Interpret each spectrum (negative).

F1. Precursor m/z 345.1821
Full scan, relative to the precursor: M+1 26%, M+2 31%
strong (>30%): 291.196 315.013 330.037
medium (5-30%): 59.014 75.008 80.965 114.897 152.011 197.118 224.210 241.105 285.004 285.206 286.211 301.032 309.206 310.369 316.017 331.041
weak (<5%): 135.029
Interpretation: Composition C18H30ClO4-; not identified further. This ion alone may not settle the call. tR 271 s. Collision energy 30.

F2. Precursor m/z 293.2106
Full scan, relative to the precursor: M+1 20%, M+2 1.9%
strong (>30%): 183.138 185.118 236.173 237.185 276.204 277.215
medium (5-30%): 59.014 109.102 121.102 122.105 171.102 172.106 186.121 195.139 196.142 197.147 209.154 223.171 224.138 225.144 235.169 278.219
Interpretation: Composition C18H29O3-; not identified further. tR 271 s. Collision energy 30.

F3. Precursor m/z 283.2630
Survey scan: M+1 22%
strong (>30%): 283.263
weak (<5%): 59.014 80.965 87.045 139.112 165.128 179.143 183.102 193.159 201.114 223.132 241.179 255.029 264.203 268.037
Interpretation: C18H35O2-; most likely C18H36O2 as [M-H]-. No structure assigned. tR 272 s. Collision energy 30.

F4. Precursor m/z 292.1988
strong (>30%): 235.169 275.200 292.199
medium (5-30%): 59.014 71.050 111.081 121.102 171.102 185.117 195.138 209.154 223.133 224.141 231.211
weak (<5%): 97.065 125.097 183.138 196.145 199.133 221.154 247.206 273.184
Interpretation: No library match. No formula scored well. Fragments with one fitting formula: 121.102 C9H13-, 111.081 C7H11O-, 71.050 C4H7O-, 59.014 C2H3O2-. tR 272 s. Collision energy 30.

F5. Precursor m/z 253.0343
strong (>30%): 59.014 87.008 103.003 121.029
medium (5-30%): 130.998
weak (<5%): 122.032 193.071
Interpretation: [M-H]- of C11H10O7; best candidate, uncertain: Benzoyl meso-tartaric acid, O=C(OC(C(=O)O)C(O)C(=O)O)c1ccccc1. The spectrum may be mixed. tR 272 s. Collision energy 30.
Possible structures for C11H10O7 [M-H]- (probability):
- 0.67 Benzoyl meso-tartaric acid, O=C(OC(C(=O)O)C(O)C(=O)O)c1ccccc1
- 0.08 4-benzoyloxy-2,3-dihydroxy-4-oxobutanoic acid, O=C(OC(=O)C(O)C(O)C(=O)O)c1ccccc1
- 0.25 something else
Annotated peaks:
- m/z 59.014 C2H3O2-
- m/z 87.008 C3H3O3-
- m/z 103.003 C3H3O4-
- m/z 121.029 C7H5O2-
- m/z 130.998 C4H3O5-

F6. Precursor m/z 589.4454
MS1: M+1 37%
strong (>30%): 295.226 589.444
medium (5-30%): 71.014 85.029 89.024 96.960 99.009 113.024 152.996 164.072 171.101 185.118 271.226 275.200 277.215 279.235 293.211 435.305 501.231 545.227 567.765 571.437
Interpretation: Best ion formula, uncertain: C36H61O6-. This scan alone may not settle the call. tR 273 s. Collision energy 30.
Annotated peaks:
- m/z 71.014 C3H3O2-
- m/z 85.029 C4H5O2-
- m/z 89.024 C3H5O3-
- m/z 99.009 C4H3O3-
- m/z 113.024 C5H5O3-
- m/z 171.101 C9H15O3-
- m/z 185.118 C10H17O3-
- m/z 271.226 C16H31O3-
- m/z 275.200 C18H27O2-
- m/z 293.211 C18H29O3-
- m/z 295.226 C18H31O3-
- m/z 589.444 C36H61O6- (precursor)

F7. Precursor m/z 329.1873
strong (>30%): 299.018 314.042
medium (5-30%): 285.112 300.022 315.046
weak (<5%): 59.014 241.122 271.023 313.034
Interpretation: Best ion formula, uncertain: C18H30ClO3-. This ion alone may not settle the call. Much of the strong signal is not assigned to this ion. The spectrum may be mixed. tR 273 s. Collision energy 30.

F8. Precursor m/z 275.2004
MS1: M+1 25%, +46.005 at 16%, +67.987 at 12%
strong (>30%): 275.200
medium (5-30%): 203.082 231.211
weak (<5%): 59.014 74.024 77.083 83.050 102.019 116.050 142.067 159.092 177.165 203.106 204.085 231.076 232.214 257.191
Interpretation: Composition C18H27O2-; not identified further. tR 273 s. Collision energy 30.

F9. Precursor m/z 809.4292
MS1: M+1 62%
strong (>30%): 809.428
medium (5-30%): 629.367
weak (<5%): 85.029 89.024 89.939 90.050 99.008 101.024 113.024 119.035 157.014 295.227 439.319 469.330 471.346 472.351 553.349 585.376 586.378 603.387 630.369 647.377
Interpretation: Likely Spinasaponin B, CC1(C)CCC2(C(=O)O)CCC3(C)C(=CCC4C5(C)CCC(OC6OC(C(=O)O)C(O)C(OC7OC(CO)C(O)C(O)C7O)C6O)C(C)(CO)C5CCC43C)C2C1 or a close isomer (C42H66O15, [M-H]-). tR 274 s. Collision energy 30.
Annotated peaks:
- m/z 85.029 C4H5O2-
- m/z 89.024 C3H5O3-
- m/z 99.008 C4H3O3-
- m/z 101.024 C4H5O3-
- m/z 113.024 C5H5O3-
- m/z 119.035 C4H7O4-
- m/z 157.014 C6H5O5-
- m/z 295.227 C18H31O3-
- m/z 439.319 C29H43O3-
- m/z 469.330 C30H45O4-
- m/z 471.346 C30H47O4-
- m/z 585.376 C35H53O7-
- m/z 603.387 C35H55O8-
- m/z 629.367 C36H53O9-
- m/z 647.377 C36H55O10-
- m/z 809.428 C42H65O15- (precursor)

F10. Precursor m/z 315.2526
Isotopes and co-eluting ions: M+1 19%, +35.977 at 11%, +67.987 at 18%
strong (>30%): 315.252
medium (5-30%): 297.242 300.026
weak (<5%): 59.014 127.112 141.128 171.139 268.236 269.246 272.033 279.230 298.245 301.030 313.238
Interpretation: Composition C18H35O4-; not identified further. tR 275 s. Collision energy 30.

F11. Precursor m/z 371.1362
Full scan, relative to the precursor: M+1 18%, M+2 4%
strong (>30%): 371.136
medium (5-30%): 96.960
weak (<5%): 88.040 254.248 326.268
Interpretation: Best ion formula, uncertain: C14H27O9S-. tR 276 s. Collision energy 30.
Possible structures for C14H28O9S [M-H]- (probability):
- 0.05 CCCC(CCC)COC1OC(COS(=O)(=O)O)C(O)C(O)C1O
- 0.04 CCCCCCCCOC1OC(COS(=O)(=O)O)C(O)C(O)C1O
- 0.04 CCCC(CCC)COC1OC(CO)C(O)C(OS(=O)(=O)O)C1O
- 0.87 something else
Annotated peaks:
- m/z 96.960 HO4S-
- m/z 371.136 C14H27O9S- (precursor)

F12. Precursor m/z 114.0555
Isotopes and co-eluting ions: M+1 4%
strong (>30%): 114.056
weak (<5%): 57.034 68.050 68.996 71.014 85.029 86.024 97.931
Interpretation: Composition C5H8NO2-; not identified further. Class: Carboxylic acids and derivatives. tR 276 s. Collision energy 30.
Annotated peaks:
- m/z 57.034 C3H5O- (C2H3NO lost)
- m/z 68.050 C4H6N- (CH2O2 lost)
- m/z 71.014 C3H3O2- (C2H5N lost)
- m/z 85.029 C4H5O2- (CH3N lost)
- m/z 86.024 C3H4NO2- (C2H4 lost)
- m/z 114.056 C5H8NO2- (precursor)

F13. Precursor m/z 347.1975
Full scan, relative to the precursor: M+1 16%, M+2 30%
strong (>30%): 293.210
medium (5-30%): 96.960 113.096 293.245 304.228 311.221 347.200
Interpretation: Tentatively the lipid FA 18:2;O2 (C18H32O4, [M+Cl]-). tR 277 s. Collision energy 30.
Annotated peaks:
- m/z 113.096 C7H13O-
- m/z 293.210 C18H29O3- (H3ClO lost)
- m/z 311.221 C18H31O4- (HCl lost)
- m/z 347.200 C18H32ClO4- (precursor)

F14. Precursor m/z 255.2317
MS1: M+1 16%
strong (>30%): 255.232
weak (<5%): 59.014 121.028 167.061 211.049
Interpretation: C16H31O2-; most likely C16H32O2 as [M-H]-. No structure assigned. tR 277 s. Collision energy 30.

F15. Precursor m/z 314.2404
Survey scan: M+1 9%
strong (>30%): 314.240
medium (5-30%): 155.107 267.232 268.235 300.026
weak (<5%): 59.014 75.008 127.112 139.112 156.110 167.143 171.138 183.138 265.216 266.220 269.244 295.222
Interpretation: Composition C18H33O4-; not identified further. The selected precursor is its M+1 isotope peak. tR 278 s. Collision energy 30.

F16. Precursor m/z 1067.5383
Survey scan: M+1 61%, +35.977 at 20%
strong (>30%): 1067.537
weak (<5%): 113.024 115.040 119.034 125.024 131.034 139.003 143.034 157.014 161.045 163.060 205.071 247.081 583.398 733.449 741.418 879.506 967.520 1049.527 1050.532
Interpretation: Likely Soyasaponin bg, CC1=C(O)C(=O)CC(OC2CC(C)(C)CC3C4=CCC5C6(C)CCC(OC7OC(C(=O)O)C(O)C(O)C7OC7OC(CO)C(O)C(O)C7OC7OC(C)C(O)C(O)C7O)C(C)(CO)C6CCC5(C)C4(C)CCC23C)O1 or a close isomer (C54H84O21, [M-H]-). Class: Prenol lipids. tR 279 s. Collision energy 30.
Possible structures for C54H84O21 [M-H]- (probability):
- 0.76 Soyasaponin bg, CC1=C(O)C(=O)CC(OC2CC(C)(C)CC3C4=CCC5C6(C)CCC(OC7OC(C(=O)O)C(O)C(O)C7OC7OC(CO)C(O)C(O)C7OC7OC(C)C(O)C(O)C7O)C(C)(CO)C6CCC5(C)C4(C)CCC23C)O1
- 0.04 CC1=C(O)C(=O)CC(OC2CC(C)(C)CC3C4=CCC5C6(C)CCC(OC7OC(CO)C(O)C(O)C7OC7OC(CO)C(O)C(O)C7OC7OC(C)C(O)C(O)C7O)C(C)(C)C6CCC5(C)C4(C)CCC23C(=O)O)O1
- 0.20 something else
Annotated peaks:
- m/z 113.024 C5H5O3-
- m/z 115.040 C5H7O3-
- m/z 119.034 C4H7O4-
- m/z 125.024 C6H5O3-
- m/z 131.034 C5H7O4-
- m/z 143.034 C6H7O4-
- m/z 157.014 C6H5O5-
- m/z 161.045 C6H9O5-
- m/z 163.060 C6H11O5-
- m/z 205.071 C8H13O6-
- m/z 247.081 C10H15O7-
- m/z 733.449 C41H65O11-
- m/z 741.418 C42H61O11-
- m/z 879.506 C47H75O15-
- m/z 1049.527 C54H81O20- (H2O lost)
- m/z 1067.537 C54H83O21- (precursor)

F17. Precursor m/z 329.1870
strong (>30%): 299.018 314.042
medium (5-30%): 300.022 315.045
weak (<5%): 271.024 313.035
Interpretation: Best ion formula, uncertain: C18H30ClO3-. This ion alone may not settle the call. Much of the strong signal is not assigned to this ion. The spectrum may be mixed. tR 279 s. Collision energy 30.

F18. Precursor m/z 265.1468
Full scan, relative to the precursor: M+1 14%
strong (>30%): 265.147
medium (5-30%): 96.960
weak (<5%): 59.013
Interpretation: Likely Dodecyl sulfate, CCCCCCCCCCCCOS(=O)(=O)O or a close isomer (C12H26O4S, [M-H]-). Class: Organic sulfuric acids and derivatives. tR 279 s. Collision energy 30.
Possible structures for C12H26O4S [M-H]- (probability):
- 0.80 Dodecyl sulfate, CCCCCCCCCCCCOS(=O)(=O)O
- 0.20 something else
Annotated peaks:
- m/z 96.960 HO4S-
- m/z 265.147 C12H25O4S- (precursor)

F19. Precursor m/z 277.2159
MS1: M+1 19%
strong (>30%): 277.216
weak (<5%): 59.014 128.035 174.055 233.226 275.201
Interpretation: C18H29O2-; most likely C18H30O2 as [M-H]-. No structure assigned. Class: Fatty Acyls. tR 279 s. Collision energy 30.
Annotated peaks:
- m/z 59.014 C2H3O2-
- m/z 233.226 C17H29- (CO2 lost)
- m/z 277.216 C18H29O2- (precursor)

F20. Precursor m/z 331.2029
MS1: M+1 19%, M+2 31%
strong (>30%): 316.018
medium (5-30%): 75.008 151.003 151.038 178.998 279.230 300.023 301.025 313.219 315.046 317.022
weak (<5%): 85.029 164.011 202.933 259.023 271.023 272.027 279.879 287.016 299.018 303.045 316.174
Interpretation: Composition C18H32ClO3-; not identified further. This ion alone may not settle the call. tR 280 s. Collision energy 30.

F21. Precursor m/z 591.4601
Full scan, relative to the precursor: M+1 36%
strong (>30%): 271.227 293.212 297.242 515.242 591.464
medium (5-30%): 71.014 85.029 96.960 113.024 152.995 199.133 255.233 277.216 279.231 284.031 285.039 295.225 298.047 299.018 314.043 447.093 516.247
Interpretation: Best ion formula, uncertain: C36H63O6-. tR 281 s. Collision energy 30.

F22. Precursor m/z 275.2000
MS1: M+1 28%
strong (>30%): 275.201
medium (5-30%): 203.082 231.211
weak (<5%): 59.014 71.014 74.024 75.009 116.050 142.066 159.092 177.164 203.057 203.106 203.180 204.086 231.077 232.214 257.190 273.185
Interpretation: Composition C18H27O2-; not identified further. tR 282 s. Collision energy 30.

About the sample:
Species: Medicago sativa (alfalfa silage)
Mass spectrometer: Thermo Orbitrap Exploris 120
Study design: Alfalfa silage was prepared with or without a Lactiplantibacillus plantarum BX62 inoculant and analysed by untargeted metabolomics. The study asks whether inoculation changes silage flavonoid content, which is linked to higher milk fat in goats fed the silage.
Method: negative mode
Material: alfalfa silage
Treatment: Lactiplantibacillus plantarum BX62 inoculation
Run details: sample source: BX62 Silage; chromatography: Reversed phase; Phenomenex Kinetex HILIC (50 x 2.1 mm, 2.6 μm)
Data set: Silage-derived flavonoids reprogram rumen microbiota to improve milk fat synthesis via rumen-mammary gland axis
